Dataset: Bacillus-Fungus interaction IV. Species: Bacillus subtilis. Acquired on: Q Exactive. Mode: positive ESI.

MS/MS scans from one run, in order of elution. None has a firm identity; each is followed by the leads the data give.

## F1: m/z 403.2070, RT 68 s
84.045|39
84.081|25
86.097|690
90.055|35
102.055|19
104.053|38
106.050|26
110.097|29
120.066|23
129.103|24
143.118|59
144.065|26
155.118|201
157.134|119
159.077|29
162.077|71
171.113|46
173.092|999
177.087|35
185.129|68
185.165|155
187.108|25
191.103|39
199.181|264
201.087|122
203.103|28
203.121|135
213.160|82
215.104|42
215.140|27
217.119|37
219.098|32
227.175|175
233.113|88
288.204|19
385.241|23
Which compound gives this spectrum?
Losses from the precursor: C6H8O6 to 227.175. By mass alone: 173.092 C7H13N2O3+, 157.134 C8H17N2O+, 155.118 C8H15N2O+, 143.118 C7H15N2O+, 86.097 C5H12N+. Commonly read as 86.097 (leucine or isoleucine immonium), though other structures fit. Ranked ion formulas (unconfirmed): C18H31N2O8+, score 0.36. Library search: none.

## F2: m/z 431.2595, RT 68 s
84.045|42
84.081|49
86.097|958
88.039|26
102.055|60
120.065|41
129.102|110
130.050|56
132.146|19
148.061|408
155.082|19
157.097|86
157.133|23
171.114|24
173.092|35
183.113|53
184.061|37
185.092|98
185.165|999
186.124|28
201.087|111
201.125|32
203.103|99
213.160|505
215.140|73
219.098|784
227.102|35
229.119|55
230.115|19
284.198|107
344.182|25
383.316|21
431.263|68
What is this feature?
By mass alone: 130.050 C5H8NO3+, 102.055 C4H8NO2+, 86.097 C5H12N+. Commonly read as 86.097 (leucine or isoleucine immonium), though other structures fit. Formula: undetermined. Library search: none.

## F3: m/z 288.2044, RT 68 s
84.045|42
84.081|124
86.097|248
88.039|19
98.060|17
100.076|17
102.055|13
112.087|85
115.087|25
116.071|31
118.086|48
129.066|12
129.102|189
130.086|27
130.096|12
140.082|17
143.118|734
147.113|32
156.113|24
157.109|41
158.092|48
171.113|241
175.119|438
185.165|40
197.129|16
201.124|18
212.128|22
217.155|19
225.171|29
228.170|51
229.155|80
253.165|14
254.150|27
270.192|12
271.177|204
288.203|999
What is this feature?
[M+H]+ of C12H25N5O3; a weak lead is isoleucylarginine, CCC(C)C(N)C(=O)NC(CCCN=C(N)N)C(=O)O or something close to it.
Fragment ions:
288.203 = C12H26N5O3+ precursor
271.177 = C12H23N4O3+ (loss of NH3)
229.155 = C11H21N2O3+ (loss of CH5N3)
228.170 = C11H22N3O2+ (loss of CH4N2O)
225.171 = C11H21N4O+ (loss of CH5NO2)
185.165 = C10H21N2O+ (loss of C2H5N3O2)
175.119 = C6H15N4O2+ (loss of C6H11NO)
171.113 = C8H15N2O2+ (loss of C4H11N3O)
158.092 = C6H12N3O2+ (loss of C6H14N2O)
157.109 = C6H13N4O+ (loss of C6H13NO2)
147.113 = C6H15N2O2+ (loss of C6H11N3O)
143.118 = C7H15N2O+ (loss of C5H11N3O2)
129.102 = C6H13N2O+ (loss of C6H13N3O2)
118.086 = C5H12NO2+ (loss of C7H14N4O)
116.071 = C5H10NO2+ (loss of C7H16N4O)
112.087 = C5H10N3+ (loss of C7H16N2O3)
86.097 = C5H12N+
84.081 = C5H10N+
84.045 = C4H6NO+

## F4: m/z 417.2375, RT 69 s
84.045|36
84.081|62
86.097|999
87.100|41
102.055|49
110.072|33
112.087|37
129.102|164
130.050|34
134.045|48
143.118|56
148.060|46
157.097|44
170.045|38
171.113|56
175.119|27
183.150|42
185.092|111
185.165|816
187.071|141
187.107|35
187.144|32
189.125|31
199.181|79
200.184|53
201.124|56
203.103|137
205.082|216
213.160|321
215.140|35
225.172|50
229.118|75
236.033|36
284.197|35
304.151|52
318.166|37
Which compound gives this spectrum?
By mass alone: 129.102 C6H13N2O+, 86.097 C5H12N+, 84.081 C5H10N+. Commonly read as 86.097 (leucine or isoleucine immonium), though other structures fit. Ranked ion formulas (unconfirmed): C23H33N2O5+, score 0.12. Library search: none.

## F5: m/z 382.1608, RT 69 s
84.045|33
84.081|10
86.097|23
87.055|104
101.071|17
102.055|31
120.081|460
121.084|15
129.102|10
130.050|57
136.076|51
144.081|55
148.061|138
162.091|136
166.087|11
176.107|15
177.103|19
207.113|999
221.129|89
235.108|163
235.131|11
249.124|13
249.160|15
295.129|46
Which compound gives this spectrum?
Likely Ser-Phe-Glu, NC(CO)C(=O)NC(Cc1ccccc1)C(=O)NC(CCC(=O)O)C(=O)O or a close isomer (C17H23N3O7, [M+H]+).
Fragment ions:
295.129 = C14H19N2O5+ (loss of C3H5NO2)
235.108 = C12H15N2O3+ (loss of C5H9NO4)
221.129 = C12H17N2O2+ (loss of C5H7NO5)
207.113 = C11H15N2O2+ (loss of C6H9NO5)
162.091 = C10H12NO+
148.061 = C5H10NO4+
144.081 = C10H10N+
136.076 = C8H10NO+
130.050 = C5H8NO3+
120.081 = C8H10N+
87.055 = C3H7N2O+
Possible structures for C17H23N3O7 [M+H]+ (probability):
Ser-Phe-Glu, NC(CO)C(=O)NC(Cc1ccccc1)C(=O)NC(CCC(=O)O)C(=O)O (0.71)
not listed (0.29)

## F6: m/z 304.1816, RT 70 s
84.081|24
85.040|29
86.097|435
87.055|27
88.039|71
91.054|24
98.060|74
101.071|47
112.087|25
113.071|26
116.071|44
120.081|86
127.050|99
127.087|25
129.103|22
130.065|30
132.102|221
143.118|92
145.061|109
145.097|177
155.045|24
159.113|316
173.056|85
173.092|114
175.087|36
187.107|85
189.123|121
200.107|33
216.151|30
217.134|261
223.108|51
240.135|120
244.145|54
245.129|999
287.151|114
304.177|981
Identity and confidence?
By mass alone: 159.113 C7H15N2O2+, 145.097 C6H13N2O2+, 143.118 C7H15N2O+, 127.050 C5H7N2O2+, 120.081 C8H10N+, 88.039 C3H6NO2+, 86.097 C5H12N+. Commonly read as 86.097 (leucine or isoleucine immonium), though other structures fit. Formula: undetermined. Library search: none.

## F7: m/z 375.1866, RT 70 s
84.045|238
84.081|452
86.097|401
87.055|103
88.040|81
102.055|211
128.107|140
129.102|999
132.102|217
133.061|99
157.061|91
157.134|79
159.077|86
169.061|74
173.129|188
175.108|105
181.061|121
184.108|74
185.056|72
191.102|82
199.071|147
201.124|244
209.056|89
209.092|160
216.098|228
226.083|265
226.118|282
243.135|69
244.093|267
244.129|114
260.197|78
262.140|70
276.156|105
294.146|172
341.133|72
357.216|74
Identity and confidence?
C15H27N4O7+; most likely C15H26N4O7 as [M+H]+. No structure assigned. This scan alone may not settle the call.
Fragment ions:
294.146 = C14H20N3O4+ (loss of CH7NO3)
276.156 = C11H22N3O5+ (loss of C4H5NO2)
262.140 = C10H20N3O5+ (loss of C5H7NO2)
260.197 = C12H26N3O3+ (loss of C3HNO4)
244.129 = C10H18N3O4+ (loss of C5H9NO3)
244.093 = C9H14N3O5+ (loss of C6H13NO2)
243.135 = C11H19N2O4+ (loss of C4H8N2O3)
226.118 = C10H16N3O3+ (loss of C5H11NO4)
226.083 = C9H12N3O4+ (loss of C6H15NO3)
216.098 = C8H14N3O4+ (loss of C7H13NO3)
209.092 = C10H13N2O3+ (loss of C5H14N2O4)
201.124 = C9H17N2O3+ (loss of C6H10N2O4)
199.071 = C8H11N2O4+ (loss of C7H16N2O3)
191.102 = C7H15N2O4+ (loss of C8H12N2O3)
185.056 = C7H9N2O4+ (loss of C8H18N2O3)
184.108 = C8H14N3O2+ (loss of C7H13NO5)
181.061 = C8H9N2O3+ (loss of C7H18N2O4)
175.108 = C7H15N2O3+
173.129 = C8H17N2O2+
169.061 = C7H9N2O3+
159.077 = C6H11N2O3+
157.134 = C8H17N2O+
157.061 = C6H9N2O3+
133.061 = C4H9N2O3+
132.102 = C6H14NO2+
129.102 = C6H13N2O+
128.107 = C7H14NO+
102.055 = C4H8NO2+
88.040 = C3H6NO2+
87.055 = C3H7N2O+
86.097 = C5H12N+
84.081 = C5H10N+
84.045 = C4H6NO+
Possible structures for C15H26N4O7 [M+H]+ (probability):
Asn-Glu-Ile, CCC(C)C(NC(=O)C(CCC(=O)O)NC(=O)C(N)CC(N)=O)C(=O)O (0.06)
Glu-Asn-Leu, CC(C)CC(NC(=O)C(CC(N)=O)NC(=O)C(N)CCC(=O)O)C(=O)O (0.06)
Glu-Asn-Ile, CCC(C)C(NC(=O)C(CC(N)=O)NC(=O)C(N)CCC(=O)O)C(=O)O (0.05)
not listed (0.83)

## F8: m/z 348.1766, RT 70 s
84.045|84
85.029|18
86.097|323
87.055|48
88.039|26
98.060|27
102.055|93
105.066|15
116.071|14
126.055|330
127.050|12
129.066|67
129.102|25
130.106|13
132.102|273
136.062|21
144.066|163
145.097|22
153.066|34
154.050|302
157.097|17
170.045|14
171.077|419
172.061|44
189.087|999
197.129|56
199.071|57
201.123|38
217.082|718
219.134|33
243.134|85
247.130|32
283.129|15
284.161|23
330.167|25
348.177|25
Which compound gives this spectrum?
[M+H]+ of C14H25N3O7; a weak lead is Ser-Glu-Ile, CCC(C)C(NC(=O)C(CCC(=O)O)NC(=O)C(N)CO)C(=O)O or something close to it.
Fragment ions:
348.177 = C14H26N3O7+ precursor
243.134 = C11H19N2O4+ (loss of C3H7NO3)
217.082 = C8H13N2O5+ (loss of C6H13NO2)
199.071 = C8H11N2O4+ (loss of C6H15NO3)
197.129 = C10H17N2O2+ (loss of C4H9NO5)
189.087 = C7H13N2O4+ (loss of C7H13NO3)
172.061 = C7H10NO4+ (loss of C7H16N2O3)
171.077 = C7H11N2O3+ (loss of C7H15NO4)
154.050 = C7H8NO3+ (loss of C7H18N2O4)
144.066 = C6H10NO3+
132.102 = C6H14NO2+
129.066 = C5H9N2O2+
126.055 = C6H8NO2+
102.055 = C4H8NO2+
87.055 = C3H7N2O+
86.097 = C5H12N+
84.045 = C4H6NO+
Possible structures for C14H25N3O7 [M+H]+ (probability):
Ser-Glu-Leu, CC(C)CC(NC(=O)C(CCC(=O)O)NC(=O)C(N)CO)C(=O)O (0.24)
Ser-Glu-Ile, CCC(C)C(NC(=O)C(CCC(=O)O)NC(=O)C(N)CO)C(=O)O (0.07)
not listed (0.69)
